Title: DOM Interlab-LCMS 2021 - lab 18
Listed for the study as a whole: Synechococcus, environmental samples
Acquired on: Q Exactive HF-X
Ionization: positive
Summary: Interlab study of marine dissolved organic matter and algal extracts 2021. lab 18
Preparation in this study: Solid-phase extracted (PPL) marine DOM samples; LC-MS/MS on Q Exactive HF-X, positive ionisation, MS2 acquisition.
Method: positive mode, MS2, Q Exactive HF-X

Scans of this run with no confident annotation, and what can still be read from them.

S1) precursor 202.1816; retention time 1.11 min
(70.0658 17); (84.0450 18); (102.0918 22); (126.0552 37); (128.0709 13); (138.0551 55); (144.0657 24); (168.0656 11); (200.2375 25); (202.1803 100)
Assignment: Composition C11H24NO2+; not identified further. A better scan would help confirm this.

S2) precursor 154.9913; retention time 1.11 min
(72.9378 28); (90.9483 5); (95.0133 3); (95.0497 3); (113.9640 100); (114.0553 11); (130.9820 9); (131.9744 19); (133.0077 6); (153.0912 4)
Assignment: Likely inorganic or metal-containing ion. Confidence 0.80.

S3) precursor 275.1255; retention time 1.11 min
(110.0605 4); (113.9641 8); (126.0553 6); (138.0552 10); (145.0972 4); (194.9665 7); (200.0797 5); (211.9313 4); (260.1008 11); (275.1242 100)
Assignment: Ion formula probably C11H19N2O6+. A better scan would help confirm this. Confidence 0.61.
Peaks:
- 275.1242: precursor
- 260.1008: C10H16N2O6+•
- 200.0797: C8H12N2O4+•
- 145.0972: C6H13N2O2+
- 138.0552: C7H8NO2+
- 126.0553: C6H8NO2+
- 110.0605: C6H8NO+
